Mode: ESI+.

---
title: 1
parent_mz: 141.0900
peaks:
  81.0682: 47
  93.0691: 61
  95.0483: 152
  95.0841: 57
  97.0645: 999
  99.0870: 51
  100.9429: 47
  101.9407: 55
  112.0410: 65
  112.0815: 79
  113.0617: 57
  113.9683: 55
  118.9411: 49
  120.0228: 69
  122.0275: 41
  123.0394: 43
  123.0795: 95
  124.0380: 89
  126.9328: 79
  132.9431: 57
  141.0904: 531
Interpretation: Neutral losses: C2H6O to 95.0483. Small ions: 97.0645 C6H9O+, 93.0691 C7H9+. No formula scored well. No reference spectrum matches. Retention time: 0.6 min.

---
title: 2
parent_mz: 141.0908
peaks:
  97.0259: 41
  97.0638: 999  # C6H9O+ (loss of C2H4O)
  99.0288: 43
  99.0816: 66
  100.9394: 84
  102.9447: 41
  104.0313: 58
  105.0551: 81
  113.0590: 114  # C6H9O2+ (loss of C2H4)
  113.9570: 43
  123.0375: 66
  123.0781: 147
  124.0374: 66
  126.0270: 79
  141.0930: 417
Interpretation: Composition C8H13O2+; not identified further. A better scan would help confirm this. Retention time: 0.6 min.

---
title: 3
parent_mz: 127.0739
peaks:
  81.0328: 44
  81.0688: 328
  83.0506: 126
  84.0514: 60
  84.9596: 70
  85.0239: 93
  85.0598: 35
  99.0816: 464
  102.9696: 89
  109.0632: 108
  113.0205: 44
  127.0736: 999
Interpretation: Neutral losses: H2O to 109.0632, CH2O2 to 81.0688. No formula scored well. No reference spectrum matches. Retention time: 0.6 min.

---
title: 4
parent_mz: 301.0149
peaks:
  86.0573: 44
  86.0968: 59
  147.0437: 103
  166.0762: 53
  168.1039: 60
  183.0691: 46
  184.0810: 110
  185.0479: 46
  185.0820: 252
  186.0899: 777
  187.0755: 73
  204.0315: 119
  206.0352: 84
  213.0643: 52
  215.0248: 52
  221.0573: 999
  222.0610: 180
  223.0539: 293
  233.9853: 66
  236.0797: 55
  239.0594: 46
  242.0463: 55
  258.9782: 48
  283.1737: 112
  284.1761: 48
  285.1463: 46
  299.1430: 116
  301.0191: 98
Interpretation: Neutral losses: SO3 to 221.0573. Small ions: 86.0968 C5H12N+. No formula scored well. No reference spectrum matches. Retention time: 0.6 min.

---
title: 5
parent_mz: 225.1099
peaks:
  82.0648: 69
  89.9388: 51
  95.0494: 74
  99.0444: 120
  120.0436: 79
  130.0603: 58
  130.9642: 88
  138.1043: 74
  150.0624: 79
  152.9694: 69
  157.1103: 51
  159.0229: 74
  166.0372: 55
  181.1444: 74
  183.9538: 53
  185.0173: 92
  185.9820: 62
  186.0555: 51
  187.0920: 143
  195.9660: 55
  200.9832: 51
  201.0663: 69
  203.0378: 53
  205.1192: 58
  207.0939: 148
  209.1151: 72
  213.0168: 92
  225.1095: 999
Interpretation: Best ion formula, uncertain: C10H18NaO4+. The call may need more than this one scan. Retention time: 0.6 min.

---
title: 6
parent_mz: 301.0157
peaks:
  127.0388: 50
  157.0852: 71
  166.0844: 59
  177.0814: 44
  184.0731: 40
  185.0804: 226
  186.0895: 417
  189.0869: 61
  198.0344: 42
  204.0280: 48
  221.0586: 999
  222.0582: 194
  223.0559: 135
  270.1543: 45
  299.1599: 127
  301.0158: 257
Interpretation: Neutral losses: SO3 to 221.0586. No formula scored well. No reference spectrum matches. Retention time: 0.6 min.

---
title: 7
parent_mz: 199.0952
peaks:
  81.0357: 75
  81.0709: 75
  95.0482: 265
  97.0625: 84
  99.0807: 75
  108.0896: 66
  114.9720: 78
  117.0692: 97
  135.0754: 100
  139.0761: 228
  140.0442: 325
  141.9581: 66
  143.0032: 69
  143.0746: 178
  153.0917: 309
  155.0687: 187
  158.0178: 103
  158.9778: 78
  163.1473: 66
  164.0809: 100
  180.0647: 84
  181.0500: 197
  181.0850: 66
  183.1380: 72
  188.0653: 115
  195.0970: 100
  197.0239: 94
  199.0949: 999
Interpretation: Best ion formula, uncertain: C8H16NaO4+. A better scan would help confirm this. Retention time: 0.7 min.

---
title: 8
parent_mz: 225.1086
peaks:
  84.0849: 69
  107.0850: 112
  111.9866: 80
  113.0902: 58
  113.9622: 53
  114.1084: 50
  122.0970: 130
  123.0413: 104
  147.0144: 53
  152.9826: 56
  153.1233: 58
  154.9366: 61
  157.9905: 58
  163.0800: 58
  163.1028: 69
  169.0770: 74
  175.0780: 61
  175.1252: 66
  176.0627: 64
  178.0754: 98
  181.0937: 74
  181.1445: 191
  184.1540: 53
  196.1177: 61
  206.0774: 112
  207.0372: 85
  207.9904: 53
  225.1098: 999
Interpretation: No formula scored well. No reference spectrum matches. Retention time: 0.7 min.

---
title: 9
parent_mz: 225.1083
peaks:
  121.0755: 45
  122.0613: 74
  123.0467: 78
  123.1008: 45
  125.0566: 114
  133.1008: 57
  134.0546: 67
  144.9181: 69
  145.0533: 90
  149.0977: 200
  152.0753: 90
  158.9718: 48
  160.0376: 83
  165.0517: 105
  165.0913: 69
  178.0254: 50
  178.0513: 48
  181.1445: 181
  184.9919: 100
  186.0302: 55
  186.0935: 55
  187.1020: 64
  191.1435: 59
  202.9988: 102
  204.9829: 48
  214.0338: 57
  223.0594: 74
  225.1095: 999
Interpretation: No formula scored well. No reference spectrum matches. Retention time: 0.7 min.

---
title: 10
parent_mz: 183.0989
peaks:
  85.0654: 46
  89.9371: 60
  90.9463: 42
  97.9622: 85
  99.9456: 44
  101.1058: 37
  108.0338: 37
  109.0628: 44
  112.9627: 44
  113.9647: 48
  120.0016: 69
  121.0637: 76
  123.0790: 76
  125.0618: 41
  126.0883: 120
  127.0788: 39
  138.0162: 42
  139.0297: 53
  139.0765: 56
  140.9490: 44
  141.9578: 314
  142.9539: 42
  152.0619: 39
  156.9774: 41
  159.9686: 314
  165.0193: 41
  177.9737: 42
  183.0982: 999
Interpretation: Likely inorganic or metal-containing ion. A better scan would help confirm this. Retention time: 0.7 min.

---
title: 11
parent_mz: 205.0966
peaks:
  142.0642: 48  # C10H8N+ (loss of CH5NO2)
  143.0701: 43
  144.0802: 55  # C10H10N+ (loss of CH3NO2)
  146.0614: 236
  169.0885: 48
  170.0648: 62
  187.0948: 53
  188.0698: 999  # C11H10NO2+ (loss of NH3)
  189.0748: 49
  205.0931: 124
Interpretation: C11H13N2O2+; most likely C11H12N2O2 as [M+H]+. No structure assigned. A better scan would help confirm this. Retention time: 0.7 min.
Structure candidates for C11H12N2O2 [M+H]+, most likely first: 2-(1H-indol-3-ylmethylamino)acetic acid, O=C(O)CNCc1c[nH]c2ccccc12 0.47 | Tryptophan, NC(Cc1c[nH]c2ccccc12)C(=O)O 0.13 | none of these 0.40

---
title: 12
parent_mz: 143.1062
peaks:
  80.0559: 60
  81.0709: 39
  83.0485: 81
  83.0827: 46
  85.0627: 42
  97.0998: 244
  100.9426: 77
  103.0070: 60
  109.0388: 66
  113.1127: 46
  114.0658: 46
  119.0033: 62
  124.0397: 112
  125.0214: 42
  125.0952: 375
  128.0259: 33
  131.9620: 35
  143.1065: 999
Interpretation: C8H15O2+; most likely C8H14O2 as [M+H]+. No structure assigned. Retention time: 0.7 min.

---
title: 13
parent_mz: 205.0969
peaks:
  118.0649: 101  # C8H8N+ (loss of C3H5NO2)
  144.0807: 66  # C10H10N+ (loss of CH3NO2)
  146.0591: 218  # C9H8NO+ (loss of C2H5NO)
  147.0652: 45
  159.0944: 52
  169.0915: 60
  187.0953: 59
  188.0698: 999  # C11H10NO2+ (loss of NH3)
  189.0759: 61
  205.0992: 53  # C11H13N2O2+ (precursor)
Interpretation: C11H13N2O2+; most likely C11H12N2O2 as [M+H]+. No structure assigned. A better scan would help confirm this. Retention time: 0.8 min.
Structure candidates for C11H12N2O2 [M+H]+, most likely first: 2-(1H-indol-3-ylmethylamino)acetic acid, O=C(O)CNCc1c[nH]c2ccccc12 0.19 | Tryptophan, NC(Cc1c[nH]c2ccccc12)C(=O)O 0.12 | none of these 0.69

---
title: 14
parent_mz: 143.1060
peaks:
  81.0296: 28
  83.0416: 55
  83.0848: 59  # C6H11+ (loss of C2H4O2)
  85.0627: 175
  89.0059: 32
  97.1015: 59  # C7H13+ (loss of CH2O2)
  101.0212: 30
  107.0848: 218  # C8H11+ (loss of 2 H2O)
  114.0529: 48
  115.0504: 29
  125.0950: 619  # C8H13O+ (loss of H2O)
  125.9314: 44
  126.1076: 25
  132.9586: 51
  143.1058: 999  # C8H15O2+ (precursor)
Interpretation: C8H15O2+; most likely C8H14O2 as [M+H]+. No structure assigned. A better scan would help confirm this. Retention time: 0.8 min.

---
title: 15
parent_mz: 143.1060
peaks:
  83.0462: 43
  83.0861: 99  # C6H11+ (loss of C2H4O2)
  85.0644: 189  # C5H9O+ (loss of C3H6O)
  97.1007: 235  # C7H13+ (loss of CH2O2)
  107.0839: 181
  113.0632: 30
  115.0764: 37
  115.9841: 35
  120.0604: 42
  125.0618: 42
  125.0957: 566  # C8H13O+ (loss of H2O)
  130.9756: 23
  143.1059: 999  # C8H15O2+ (precursor)
Interpretation: C8H15O2+; most likely C8H14O2 as [M+H]+. No structure assigned. A better scan would help confirm this. Retention time: 0.8 min.
Structure candidates for C8H14O2 [M+H]+, most likely first: gamma-Octanolactone, CCCCC1CCC(=O)O1 0.08 | 3,6-Octanedione, CCC(=O)CCC(=O)CC 0.03 | 6-methylheptane-2,5-dione, CC(=O)CCC(=O)C(C)C 0.03 | 3-methylheptane-2,6-dione, CC(=O)CCC(C)C(C)=O 0.03 | 2,5-Octanedione, CCCC(=O)CCC(C)=O 0.03 | none of these 0.80

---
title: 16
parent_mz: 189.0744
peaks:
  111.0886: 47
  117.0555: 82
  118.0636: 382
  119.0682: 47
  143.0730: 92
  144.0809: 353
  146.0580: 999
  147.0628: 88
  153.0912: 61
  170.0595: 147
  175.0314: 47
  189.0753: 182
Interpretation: No formula scored well. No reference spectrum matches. Retention time: 0.8 min.

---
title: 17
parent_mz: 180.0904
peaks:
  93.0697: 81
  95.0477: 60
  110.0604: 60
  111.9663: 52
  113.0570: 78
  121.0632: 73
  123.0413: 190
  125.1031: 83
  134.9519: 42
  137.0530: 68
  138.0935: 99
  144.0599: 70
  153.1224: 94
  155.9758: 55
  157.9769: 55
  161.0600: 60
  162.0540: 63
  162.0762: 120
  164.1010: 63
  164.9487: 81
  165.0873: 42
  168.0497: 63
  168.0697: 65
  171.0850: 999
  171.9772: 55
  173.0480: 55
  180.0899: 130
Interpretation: Small ions: 110.0604 C6H8NO+. No formula scored well. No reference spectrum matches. Retention time: 0.8 min.

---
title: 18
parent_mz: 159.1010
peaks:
  79.0536: 83  # C6H7+ (loss of C2H8O3)
  81.0679: 96
  95.0841: 102
  97.0636: 441
  99.0810: 127  # C6H11O+ (loss of C2H4O2)
  106.9941: 112
  125.0022: 48
  127.0405: 52
  137.0308: 52
  141.0367: 42
  141.0904: 999  # C8H13O2+ (loss of H2O)
  153.9548: 56
  155.9916: 67
Interpretation: C8H15O3+; most likely C8H14O3 as [M+H]+. No structure assigned. A better scan would help confirm this. Retention time: 0.9 min.

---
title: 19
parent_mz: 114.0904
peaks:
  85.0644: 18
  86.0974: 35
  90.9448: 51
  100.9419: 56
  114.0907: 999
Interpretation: Likely inorganic or metal-containing ion. A better scan would help confirm this. Retention time: 0.9 min.
